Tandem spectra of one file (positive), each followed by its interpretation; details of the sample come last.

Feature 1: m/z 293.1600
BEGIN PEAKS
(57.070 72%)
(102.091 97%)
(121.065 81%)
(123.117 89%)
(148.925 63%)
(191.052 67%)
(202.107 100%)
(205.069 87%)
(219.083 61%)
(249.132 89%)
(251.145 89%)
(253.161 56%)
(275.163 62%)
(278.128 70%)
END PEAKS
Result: By mass alone: 123.117 C9H15+, 57.070 C4H9+. Formula: undetermined. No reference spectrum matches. tR 218 s.

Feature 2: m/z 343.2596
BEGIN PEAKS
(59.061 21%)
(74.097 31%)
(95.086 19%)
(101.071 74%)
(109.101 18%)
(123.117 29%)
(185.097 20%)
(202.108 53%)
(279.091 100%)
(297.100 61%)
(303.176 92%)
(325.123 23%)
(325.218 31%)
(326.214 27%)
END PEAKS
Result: By mass alone: 123.117 C9H15+, 109.101 C8H13+, 101.071 C4H9N2O+, 95.086 C7H11+, 74.097 C4H12N+, 59.061 C2H7N2+. Formula: undetermined. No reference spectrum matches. tR 245 s.

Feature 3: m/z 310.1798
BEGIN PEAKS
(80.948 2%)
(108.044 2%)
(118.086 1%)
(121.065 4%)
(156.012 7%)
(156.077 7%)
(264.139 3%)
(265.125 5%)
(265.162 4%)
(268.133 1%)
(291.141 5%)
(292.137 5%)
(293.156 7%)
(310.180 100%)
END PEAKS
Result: Tentative composition C20H24NO2+. tR 192 s.

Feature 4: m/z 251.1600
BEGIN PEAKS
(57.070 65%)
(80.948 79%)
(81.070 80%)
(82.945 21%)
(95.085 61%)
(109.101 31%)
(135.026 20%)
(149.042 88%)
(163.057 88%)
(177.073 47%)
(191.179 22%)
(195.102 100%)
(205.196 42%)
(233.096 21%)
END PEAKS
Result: By mass alone: 109.101 C8H13+, 95.085 C7H11+, 81.070 C6H9+, 57.070 C4H9+. Formula: undetermined. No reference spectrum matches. tR 236 s.

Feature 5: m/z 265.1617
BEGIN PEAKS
(57.070 47%) C4H9+
(80.948 24%)
(81.070 32%) C6H9+
(95.085 52%) C7H11+
(107.086 28%) C8H11+
(109.101 46%) C8H13+
(121.101 40%) C9H13+
(133.101 24%) C10H13+
(135.117 42%) C10H15+
(161.133 28%) C12H17+
(191.180 23%) C14H23+
(211.133 52%)
(217.196 100%) C16H25+
(225.149 26%)
END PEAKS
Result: Tentative composition C16H25OS+. tR 245 s.

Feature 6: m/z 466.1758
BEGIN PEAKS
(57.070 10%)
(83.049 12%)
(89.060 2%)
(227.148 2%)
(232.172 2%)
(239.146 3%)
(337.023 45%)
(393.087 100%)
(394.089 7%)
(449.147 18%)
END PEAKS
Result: By mass alone: 83.049 C5H7O+, 57.070 C4H9+. Formula: undetermined. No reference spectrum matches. tR 204 s.

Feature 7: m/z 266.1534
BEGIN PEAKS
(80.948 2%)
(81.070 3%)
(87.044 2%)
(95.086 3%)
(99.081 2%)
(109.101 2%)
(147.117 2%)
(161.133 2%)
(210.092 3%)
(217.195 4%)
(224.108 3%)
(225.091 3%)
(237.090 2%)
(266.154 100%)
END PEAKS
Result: Neutral losses: C3H6 to 224.108, C4H8 to 210.092. By mass alone: 161.133 C12H17+, 147.117 C11H15+, 109.101 C8H13+, 95.086 C7H11+, 87.044 C4H7O2+, 81.070 C6H9+. Formula: undetermined. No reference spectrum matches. tR 238 s.

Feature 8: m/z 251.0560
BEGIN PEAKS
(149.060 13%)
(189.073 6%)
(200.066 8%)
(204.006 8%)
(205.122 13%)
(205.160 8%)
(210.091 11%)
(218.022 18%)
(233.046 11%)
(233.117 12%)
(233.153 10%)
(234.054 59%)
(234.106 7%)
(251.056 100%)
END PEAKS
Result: Neutral losses: H2O to 233.046. Formula candidates: C12H11O6+ (score 0.80, explains 46%); C13H15OS2+ (score 0.19, explains 45%). If right, neutral C12H10O6, [M+H]+. If C12H11O6+: peaks explained: 233.046 C12H9O5+, 149.060 C9H9O2+. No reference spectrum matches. tR 194 s.

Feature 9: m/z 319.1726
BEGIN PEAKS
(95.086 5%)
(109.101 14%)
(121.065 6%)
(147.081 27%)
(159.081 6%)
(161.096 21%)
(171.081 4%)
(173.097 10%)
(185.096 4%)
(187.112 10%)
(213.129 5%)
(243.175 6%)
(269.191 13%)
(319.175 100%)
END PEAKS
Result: By mass alone: 109.101 C8H13+, 95.086 C7H11+. Formula candidates: C19H27O2S+ (score 0.21, explains 89%). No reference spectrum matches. tR 196 s.

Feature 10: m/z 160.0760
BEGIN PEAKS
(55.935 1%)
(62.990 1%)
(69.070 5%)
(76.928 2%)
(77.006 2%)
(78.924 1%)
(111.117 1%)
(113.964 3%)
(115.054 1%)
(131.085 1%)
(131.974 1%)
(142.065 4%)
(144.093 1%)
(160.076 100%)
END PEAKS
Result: Likely formula C10H9NO ([M+H]+, ion C10H10NO+). tR 201 s.

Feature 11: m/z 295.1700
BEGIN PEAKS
(81.070 8%) C6H9+
(97.029 58%) C5H5O2+
(121.065 41%) C8H9O+
(133.065 39%) C9H9O+
(135.081 53%) C9H11O+
(149.096 17%) C10H13O+
(173.097 14%) C12H13O+
(239.106 18%) C16H15O2+
(253.086 24%)
(253.122 15%) C17H17O2+
(254.154 8%)
(255.178 24%)
(277.123 8%)
(295.170 100%) C20H23O2+ (precursor)
END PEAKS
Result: Likely formula C20H22O2 ([M+H]+, ion C20H23O2+). tR 243 s.

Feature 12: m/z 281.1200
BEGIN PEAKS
(95.086 3%) C7H11+
(107.049 12%) C7H7O+
(121.065 36%) C8H9O+
(135.081 23%) C9H11O+
(159.081 5%) C11H11O+
(173.096 9%) C12H13O+
(239.071 5%) C15H11O3+
(239.107 10%) C16H15O2+
(240.139 9%)
(241.163 13%)
(253.124 5%) C17H17O2+
(263.087 3%)
(264.099 6%)
(281.119 100%) C18H17O3+ (precursor)
END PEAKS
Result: Tentative composition C18H17O3+. tR 225 s.

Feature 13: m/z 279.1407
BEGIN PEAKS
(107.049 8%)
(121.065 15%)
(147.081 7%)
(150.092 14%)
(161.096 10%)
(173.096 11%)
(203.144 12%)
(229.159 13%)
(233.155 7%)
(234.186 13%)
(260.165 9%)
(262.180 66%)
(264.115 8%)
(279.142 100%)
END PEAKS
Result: By mass alone: 121.065 C8H9O+. Formula: undetermined. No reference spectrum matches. tR 191 s.

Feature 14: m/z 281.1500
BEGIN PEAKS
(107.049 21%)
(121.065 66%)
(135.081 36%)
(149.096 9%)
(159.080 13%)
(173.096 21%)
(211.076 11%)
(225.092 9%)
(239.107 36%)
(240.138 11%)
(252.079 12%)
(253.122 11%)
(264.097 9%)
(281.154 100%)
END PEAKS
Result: By mass alone: 149.096 C10H13O+. Formula: undetermined. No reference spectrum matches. tR 229 s.

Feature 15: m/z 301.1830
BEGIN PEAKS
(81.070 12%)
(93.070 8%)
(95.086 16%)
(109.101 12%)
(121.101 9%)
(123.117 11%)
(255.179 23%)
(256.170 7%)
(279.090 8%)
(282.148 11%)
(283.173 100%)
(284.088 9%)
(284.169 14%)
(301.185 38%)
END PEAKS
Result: Neutral losses: H2O to 283.173, CH2O2 to 255.179. Formula candidates: C16H29O3S+ (score 0.85, explains 73%). If C16H29O3S+: peaks explained: 283.173 C16H27O2S+, 255.179 C15H27OS+, 123.117 C9H15+, 121.101 C9H13+, 109.101 C8H13+, 95.086 C7H11+, 93.070 C7H9+, 81.070 C6H9+. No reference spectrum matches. tR 191 s.

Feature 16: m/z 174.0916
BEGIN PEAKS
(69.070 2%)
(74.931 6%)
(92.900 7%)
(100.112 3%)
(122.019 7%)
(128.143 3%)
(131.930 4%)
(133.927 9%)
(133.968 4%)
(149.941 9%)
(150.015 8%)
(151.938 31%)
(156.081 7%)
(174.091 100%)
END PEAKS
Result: Tentative composition C11H12NO+. This spectrum alone may not be enough to confirm it. tR 238 s.

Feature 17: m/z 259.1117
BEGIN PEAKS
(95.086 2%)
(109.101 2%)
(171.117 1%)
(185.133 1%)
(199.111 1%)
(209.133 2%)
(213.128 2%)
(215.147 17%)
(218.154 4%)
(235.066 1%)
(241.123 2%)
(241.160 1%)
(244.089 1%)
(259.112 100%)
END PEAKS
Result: Tentative composition C14H20NaOS+. This ion alone may not settle the call. tR 198 s.

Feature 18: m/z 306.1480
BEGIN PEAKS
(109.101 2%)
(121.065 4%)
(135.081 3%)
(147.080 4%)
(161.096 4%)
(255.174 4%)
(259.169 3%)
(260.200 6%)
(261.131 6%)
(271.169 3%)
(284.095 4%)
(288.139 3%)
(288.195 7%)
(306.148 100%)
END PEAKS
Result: Tentative composition C20H20NO2+. Possibly formed in the source. tR 214 s.

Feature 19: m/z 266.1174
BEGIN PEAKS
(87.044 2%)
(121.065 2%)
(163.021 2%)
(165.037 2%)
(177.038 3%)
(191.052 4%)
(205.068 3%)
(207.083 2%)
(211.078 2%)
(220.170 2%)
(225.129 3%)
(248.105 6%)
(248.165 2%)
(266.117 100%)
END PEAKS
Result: Tentative composition C17H16NO2+. This spectrum alone may not be enough to confirm it. tR 196 s.

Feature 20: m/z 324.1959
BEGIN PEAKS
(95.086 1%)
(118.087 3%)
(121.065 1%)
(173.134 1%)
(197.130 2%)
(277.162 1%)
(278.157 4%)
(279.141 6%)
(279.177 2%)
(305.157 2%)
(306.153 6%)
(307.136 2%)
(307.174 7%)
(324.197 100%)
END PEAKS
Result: Composition C21H26NO2+; not identified further. A better scan would help confirm this. tR 208 s.

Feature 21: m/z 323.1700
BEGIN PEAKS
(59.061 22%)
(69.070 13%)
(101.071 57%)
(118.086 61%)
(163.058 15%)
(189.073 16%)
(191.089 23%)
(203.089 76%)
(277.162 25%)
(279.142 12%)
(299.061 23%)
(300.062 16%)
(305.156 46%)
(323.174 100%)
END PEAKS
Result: By mass alone: 118.086 C5H12NO2+, 101.071 C4H9N2O+, 69.070 C5H9+, 59.061 C2H7N2+. Formula: undetermined. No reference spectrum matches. tR 194 s.

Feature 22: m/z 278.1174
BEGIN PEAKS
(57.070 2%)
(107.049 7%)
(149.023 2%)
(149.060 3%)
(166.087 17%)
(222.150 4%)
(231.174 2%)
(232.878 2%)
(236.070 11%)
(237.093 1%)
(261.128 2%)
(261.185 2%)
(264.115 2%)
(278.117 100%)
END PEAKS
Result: Neutral losses: C3H6 to 236.070. Formula candidates: C18H16NO2+ (score 0.77, explains 59%). If right, neutral C18H15NO2, [M+H]+. If C18H16NO2+: main product ions: 236.070 C15H10NO2+, 149.060 C9H9O2+, 107.049 C7H7O+, 57.070 C4H9+. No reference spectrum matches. tR 222 s.

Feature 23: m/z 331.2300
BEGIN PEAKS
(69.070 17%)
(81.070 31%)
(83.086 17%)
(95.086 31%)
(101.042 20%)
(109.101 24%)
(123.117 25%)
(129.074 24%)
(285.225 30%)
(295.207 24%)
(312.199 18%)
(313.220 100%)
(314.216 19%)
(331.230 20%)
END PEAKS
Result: Neutral losses: H2O to 313.220, CH2O2 to 285.225. Formula candidates: C18H35O3S+ (score 0.52, explains 75%). If C18H35O3S+: assigned ions: 313.220 C18H33O2S+, 285.225 C17H33OS+, 129.074 C7H13S+, 123.117 C9H15+, 109.101 C8H13+, 101.042 C5H9S+, 95.086 C7H11+, 83.086 C6H11+, 81.070 C6H9+, 69.070 C5H9+. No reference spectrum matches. tR 225 s.

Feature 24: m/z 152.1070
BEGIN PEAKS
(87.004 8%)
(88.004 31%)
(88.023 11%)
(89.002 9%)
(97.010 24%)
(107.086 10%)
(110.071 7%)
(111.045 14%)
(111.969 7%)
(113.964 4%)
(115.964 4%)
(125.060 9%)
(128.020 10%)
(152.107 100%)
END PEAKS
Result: Tentative composition C9H14NO+. tR 230 s.

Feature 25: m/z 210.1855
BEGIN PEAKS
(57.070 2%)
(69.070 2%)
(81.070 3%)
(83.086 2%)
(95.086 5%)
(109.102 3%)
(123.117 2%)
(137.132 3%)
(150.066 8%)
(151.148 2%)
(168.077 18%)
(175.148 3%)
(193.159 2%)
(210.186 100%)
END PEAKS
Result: Composition C13H24NO+; not identified further. tR 214 s.

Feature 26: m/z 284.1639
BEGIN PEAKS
(81.070 2%) C6H9+
(89.060 1%)
(95.086 1%) C7H11+
(121.065 1%) C8H9O+
(148.076 4%) C9H10NO+
(162.092 2%) C10H12NO+
(176.107 2%) C11H14NO+
(221.154 2%)
(224.108 1%) C15H14NO+
(239.147 3%)
(267.082 2%)
(267.109 1%)
(267.138 1%) C18H19O2+
(284.165 100%) C18H22NO2+ (precursor)
END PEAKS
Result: Likely formula C18H21NO2 ([M+H]+, ion C18H22NO2+). tR 192 s.

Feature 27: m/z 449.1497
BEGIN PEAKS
(57.070 18%) C4H9+
(83.049 28%) C5H7O+
(133.102 5%) C10H13+
(147.118 6%) C11H15+
(159.081 2%)
(175.016 3%)
(214.124 9%)
(235.116 8%)
(260.991 11%)
(337.024 79%) C11H15O8P2+
(338.026 4%)
(393.087 100%) C15H23O8P2+
(394.094 9%)
(449.150 9%) C19H31O8P2+ (precursor)
END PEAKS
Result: Tentatively CC(C)(C)c1ccc(OP2(=O)OCC3(COP(=O)(O)OC3)CO2)c(C(C)(C)C)c1 (C19H30O8P2, [M+H]+). tR 203 s.
Chance of each structure for C19H30O8P2 [M+H]+: 53% CC(C)(C)c1ccc(OP2(=O)OCC3(COP(=O)(O)OC3)CO2)c(C(C)(C)C)c1; 47% not listed

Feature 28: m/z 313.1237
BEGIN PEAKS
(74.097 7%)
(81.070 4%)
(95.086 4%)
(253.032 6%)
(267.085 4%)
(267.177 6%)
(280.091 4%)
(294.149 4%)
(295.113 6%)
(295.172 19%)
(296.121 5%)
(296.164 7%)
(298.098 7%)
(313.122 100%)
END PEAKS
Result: Neutral losses: H2O to 295.113. By mass alone: 95.086 C7H11+, 81.070 C6H9+, 74.097 C4H12N+. Formula: undetermined. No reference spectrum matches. tR 206 s.

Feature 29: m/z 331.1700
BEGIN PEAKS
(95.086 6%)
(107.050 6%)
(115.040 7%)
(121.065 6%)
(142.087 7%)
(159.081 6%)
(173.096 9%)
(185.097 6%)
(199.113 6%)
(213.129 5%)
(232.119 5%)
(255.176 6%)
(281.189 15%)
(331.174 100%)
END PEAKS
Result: By mass alone: 142.087 C7H12NO2+, 121.065 C8H9O+, 115.040 C5H7O3+, 107.050 C7H7O+, 95.086 C7H11+. Formula: undetermined. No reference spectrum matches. tR 204 s.

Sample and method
Source given for the study: environmental samples
Acquired on: Q Exactive
Preparation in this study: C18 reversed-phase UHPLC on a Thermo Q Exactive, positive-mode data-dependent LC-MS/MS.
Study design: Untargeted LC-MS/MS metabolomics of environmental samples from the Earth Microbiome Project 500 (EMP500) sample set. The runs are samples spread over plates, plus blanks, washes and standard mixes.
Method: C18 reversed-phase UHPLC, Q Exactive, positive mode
Title: EMP 500 Metabolomics
Keywords: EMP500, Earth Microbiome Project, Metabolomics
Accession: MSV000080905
